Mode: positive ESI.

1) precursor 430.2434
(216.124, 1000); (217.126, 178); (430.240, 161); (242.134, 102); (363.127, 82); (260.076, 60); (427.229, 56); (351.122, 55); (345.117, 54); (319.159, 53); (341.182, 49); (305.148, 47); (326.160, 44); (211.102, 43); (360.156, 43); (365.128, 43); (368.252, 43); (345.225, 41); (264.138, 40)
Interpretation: [M+H]+ of C21H35NO8; best candidate, uncertain: COC(=O)CCC(=O)OCCN1C(C)(C)CC(OC(=O)CCC(=O)OC)CC1(C)C. Class: Carboxylic acids and derivatives. A better scan would help confirm this. Confidence 0.63. RT = 3.4 min.
Ranked candidates for C21H35NO8 [M+H]+: COC(=O)CCC(=O)OCCN1C(C)(C)CC(OC(=O)CCC(=O)OC)CC1(C)C (63%) | none of these (37%)
Peaks: m/z 216.124 C10H18NO4+ | m/z 260.076 C10H14NO7+ | m/z 326.160 C16H24NO6+ | m/z 345.225 C18H33O6+ | m/z 430.240 C21H36NO8+ (precursor)

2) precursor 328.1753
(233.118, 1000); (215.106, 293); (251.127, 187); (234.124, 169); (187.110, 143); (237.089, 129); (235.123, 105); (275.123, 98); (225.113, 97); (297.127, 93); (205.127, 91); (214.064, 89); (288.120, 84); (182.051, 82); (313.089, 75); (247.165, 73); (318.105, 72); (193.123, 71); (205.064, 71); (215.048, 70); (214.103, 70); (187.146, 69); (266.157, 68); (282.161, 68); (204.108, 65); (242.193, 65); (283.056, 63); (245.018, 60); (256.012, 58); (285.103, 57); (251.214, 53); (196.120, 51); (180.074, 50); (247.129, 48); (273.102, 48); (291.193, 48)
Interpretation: Likely formula C16H22O6 ([M+NH4]+, ion C16H26NO6+). Confidence 0.78. RT = 3.5 min.
Peaks: m/z 193.123 C12H17O2+ | m/z 215.106 C14H15O2+ | m/z 225.113 C12H17O4+ | m/z 233.118 C14H17O3+ | m/z 251.127 C14H19O4+

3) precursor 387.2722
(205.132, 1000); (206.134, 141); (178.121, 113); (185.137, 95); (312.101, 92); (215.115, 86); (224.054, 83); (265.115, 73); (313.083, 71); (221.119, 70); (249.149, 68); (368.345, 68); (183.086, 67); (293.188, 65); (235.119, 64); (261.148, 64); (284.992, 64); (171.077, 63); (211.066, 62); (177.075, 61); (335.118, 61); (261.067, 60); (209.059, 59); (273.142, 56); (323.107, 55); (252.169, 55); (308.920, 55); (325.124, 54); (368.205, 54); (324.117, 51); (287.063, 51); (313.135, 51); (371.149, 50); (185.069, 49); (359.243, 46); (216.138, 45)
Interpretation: The ion is C20H36N4NaO2+. A better scan would help confirm this. RT = 3.6 min

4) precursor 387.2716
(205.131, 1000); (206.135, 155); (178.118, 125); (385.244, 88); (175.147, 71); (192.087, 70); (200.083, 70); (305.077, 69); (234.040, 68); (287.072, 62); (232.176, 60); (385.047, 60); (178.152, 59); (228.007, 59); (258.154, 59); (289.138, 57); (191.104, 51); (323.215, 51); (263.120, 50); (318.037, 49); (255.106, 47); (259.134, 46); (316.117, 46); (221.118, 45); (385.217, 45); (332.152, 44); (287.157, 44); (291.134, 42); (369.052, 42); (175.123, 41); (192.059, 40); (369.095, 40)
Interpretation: Best ion formula, uncertain: C20H36N4NaO2+. A better scan would help confirm this. Confidence 0.74. RT = 3.7 min.
Peaks: m/z 175.123 C11H15N2+ | m/z 175.147 C13H19+ | m/z 191.104 C10H16NaO2+ | m/z 205.131 C10H18N2NaO+

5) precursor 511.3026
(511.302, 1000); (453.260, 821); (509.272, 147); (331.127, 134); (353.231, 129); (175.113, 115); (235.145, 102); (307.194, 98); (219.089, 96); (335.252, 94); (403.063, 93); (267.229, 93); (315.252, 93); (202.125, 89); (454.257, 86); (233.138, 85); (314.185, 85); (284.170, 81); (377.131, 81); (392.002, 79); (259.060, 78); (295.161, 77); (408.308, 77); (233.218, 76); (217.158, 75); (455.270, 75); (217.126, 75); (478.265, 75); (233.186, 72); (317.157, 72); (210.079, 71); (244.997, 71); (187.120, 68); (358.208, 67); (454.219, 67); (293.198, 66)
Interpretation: Best ion formula, uncertain: C29H44NaO6+. Confidence 0.54. RT = 4.1 min.
Peaks: m/z 217.158 C15H21O+ | m/z 233.138 C11H21O5+ | m/z 259.060 C14H11O5+ | m/z 267.229 C15H32NaO2+ | m/z 314.185 C18H27NaO3+• | m/z 315.252 C18H35O4+ | m/z 453.260 C26H38NaO5+ | m/z 511.302 C29H44NaO6+ (precursor)

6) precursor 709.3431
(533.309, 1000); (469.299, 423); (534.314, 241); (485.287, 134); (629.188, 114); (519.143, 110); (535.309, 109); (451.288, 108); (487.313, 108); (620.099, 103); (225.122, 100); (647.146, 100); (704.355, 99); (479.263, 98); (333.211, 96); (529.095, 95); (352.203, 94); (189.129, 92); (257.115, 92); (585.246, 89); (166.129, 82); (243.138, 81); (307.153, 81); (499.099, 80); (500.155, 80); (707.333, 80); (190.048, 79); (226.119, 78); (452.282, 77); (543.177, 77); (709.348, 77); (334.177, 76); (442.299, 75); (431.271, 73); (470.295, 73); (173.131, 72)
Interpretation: Best ion formula, uncertain: C36H53O14+. Confidence 0.58. RT = 4.3 min.
Peaks: m/z 243.138 C16H19O2+ | m/z 307.153 C17H23O5+ | m/z 451.288 C22H43O9+ | m/z 469.299 C22H45O10+ | m/z 479.263 C26H39O8+ | m/z 533.309 C30H45O8+ | m/z 535.309 C26H47O11+ | m/z 709.348 C36H53O14+ (precursor)

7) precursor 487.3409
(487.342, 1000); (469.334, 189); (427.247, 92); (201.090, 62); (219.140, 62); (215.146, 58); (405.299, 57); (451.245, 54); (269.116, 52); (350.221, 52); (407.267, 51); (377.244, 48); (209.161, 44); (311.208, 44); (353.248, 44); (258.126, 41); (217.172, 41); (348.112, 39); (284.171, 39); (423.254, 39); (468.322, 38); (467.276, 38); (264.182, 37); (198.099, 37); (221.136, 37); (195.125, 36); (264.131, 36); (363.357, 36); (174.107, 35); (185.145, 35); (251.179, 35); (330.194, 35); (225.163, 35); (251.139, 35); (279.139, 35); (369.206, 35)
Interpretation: The ion is C30H47O5+. RT = 4.5 min

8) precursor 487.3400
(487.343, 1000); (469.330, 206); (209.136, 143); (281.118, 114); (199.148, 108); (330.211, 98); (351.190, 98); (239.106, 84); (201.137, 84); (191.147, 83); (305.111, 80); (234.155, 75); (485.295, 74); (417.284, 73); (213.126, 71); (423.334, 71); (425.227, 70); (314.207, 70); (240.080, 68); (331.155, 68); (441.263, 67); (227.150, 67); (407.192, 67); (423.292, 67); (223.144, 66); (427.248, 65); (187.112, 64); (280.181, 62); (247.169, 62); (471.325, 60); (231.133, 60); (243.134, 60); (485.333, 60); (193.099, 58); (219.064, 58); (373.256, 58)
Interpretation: Best ion formula, uncertain: C30H47O5+. RT = 4.5 min

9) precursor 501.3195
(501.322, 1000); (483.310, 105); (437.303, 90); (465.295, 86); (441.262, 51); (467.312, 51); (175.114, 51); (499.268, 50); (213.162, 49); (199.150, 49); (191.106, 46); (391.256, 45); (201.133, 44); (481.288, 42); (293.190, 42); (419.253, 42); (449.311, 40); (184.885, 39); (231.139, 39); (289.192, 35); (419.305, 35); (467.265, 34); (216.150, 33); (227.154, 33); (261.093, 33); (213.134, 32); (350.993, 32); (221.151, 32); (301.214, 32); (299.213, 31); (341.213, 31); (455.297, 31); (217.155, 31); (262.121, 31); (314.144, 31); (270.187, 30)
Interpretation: Best ion formula, uncertain: C30H45O6+. RT = 4.8 min

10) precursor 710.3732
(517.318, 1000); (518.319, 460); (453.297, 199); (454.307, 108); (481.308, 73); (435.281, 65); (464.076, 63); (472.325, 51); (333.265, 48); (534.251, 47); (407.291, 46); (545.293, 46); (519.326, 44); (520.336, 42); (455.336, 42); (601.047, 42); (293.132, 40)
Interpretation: Best ion formula, uncertain: C36H56NO13+. Confidence 0.69. RT = 4.8 min.
Peaks: m/z 293.132 C23H17+ | m/z 333.265 C18H37O5+ | m/z 454.307 C29H42O4+• | m/z 455.336 C26H47O6+ | m/z 472.325 C25H46NO7+ | m/z 481.308 C34H41O2+ | m/z 545.293 C27H45O11+

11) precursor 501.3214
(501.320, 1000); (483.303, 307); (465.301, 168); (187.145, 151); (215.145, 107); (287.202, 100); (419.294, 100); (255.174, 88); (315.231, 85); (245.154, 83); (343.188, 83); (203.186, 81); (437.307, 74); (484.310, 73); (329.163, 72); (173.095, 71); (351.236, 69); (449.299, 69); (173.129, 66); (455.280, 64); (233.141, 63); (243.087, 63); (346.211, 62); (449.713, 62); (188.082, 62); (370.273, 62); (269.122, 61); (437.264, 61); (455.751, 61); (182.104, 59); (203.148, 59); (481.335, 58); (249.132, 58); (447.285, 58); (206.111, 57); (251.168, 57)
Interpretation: Best ion formula, uncertain: C30H45O6+. RT = 4.8 min

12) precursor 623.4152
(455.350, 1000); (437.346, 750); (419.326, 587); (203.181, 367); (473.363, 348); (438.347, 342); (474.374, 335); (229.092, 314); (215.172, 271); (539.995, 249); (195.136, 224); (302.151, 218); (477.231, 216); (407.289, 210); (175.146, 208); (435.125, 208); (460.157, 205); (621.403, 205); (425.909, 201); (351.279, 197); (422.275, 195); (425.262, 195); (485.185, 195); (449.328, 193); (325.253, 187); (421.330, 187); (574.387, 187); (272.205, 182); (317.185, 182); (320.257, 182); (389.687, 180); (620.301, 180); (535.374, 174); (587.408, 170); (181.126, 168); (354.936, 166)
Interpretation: Best ion formula, uncertain: C35H59O9+. RT = 4.8 min

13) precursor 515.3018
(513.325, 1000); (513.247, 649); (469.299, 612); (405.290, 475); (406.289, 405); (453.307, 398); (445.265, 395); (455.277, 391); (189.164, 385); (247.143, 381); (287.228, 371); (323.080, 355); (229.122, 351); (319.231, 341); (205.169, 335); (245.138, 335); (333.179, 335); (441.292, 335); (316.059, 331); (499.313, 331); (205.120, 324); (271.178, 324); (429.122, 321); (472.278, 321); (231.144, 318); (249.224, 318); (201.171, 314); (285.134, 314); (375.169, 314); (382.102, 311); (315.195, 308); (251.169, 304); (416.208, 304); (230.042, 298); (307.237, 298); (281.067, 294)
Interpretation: Best ion formula, uncertain: C30H43O7+. A better scan would help confirm this. Some main peaks are unassigned, so the spectrum may be mixed. RT = 5.0 min

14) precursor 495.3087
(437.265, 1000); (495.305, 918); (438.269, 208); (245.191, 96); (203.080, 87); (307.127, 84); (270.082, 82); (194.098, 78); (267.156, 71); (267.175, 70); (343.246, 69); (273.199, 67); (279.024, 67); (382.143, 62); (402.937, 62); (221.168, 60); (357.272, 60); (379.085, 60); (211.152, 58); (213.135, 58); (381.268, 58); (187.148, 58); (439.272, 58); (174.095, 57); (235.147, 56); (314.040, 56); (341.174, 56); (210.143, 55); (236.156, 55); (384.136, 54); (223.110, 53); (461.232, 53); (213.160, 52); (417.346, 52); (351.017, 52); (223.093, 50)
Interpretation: Best ion formula, uncertain: C29H44NaO5+. This ion alone may not settle the call. Confidence 0.72. RT = 5.1 min.
Peaks: m/z 187.148 C14H19+ | m/z 223.110 C16H15O+ | m/z 235.147 C18H19+ | m/z 245.191 C17H25O+ | m/z 267.156 C13H24NaO4+ | m/z 267.175 C19H23O+ | m/z 343.246 C17H36NaO5+ | m/z 437.265 C26H38NaO4+ | m/z 495.305 C29H44NaO5+ (precursor)

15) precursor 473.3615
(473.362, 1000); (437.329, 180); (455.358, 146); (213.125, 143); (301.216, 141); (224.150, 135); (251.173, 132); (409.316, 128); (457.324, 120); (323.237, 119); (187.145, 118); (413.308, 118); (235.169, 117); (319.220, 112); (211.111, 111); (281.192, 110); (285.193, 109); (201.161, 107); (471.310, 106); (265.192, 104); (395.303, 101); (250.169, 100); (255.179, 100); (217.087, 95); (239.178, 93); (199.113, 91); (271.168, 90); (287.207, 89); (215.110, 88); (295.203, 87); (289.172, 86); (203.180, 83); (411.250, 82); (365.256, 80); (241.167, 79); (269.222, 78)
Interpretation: Best ion formula, uncertain: C30H49O4+. Some main peaks are unassigned, so the spectrum may be mixed. RT = 5.1 min

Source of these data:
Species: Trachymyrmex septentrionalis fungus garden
MS platform: maXis
Method: C18 reversed phase, ESI, maXis Q-TOF
Extract: dichloromethane/methanol
Material: fungus garden
Project: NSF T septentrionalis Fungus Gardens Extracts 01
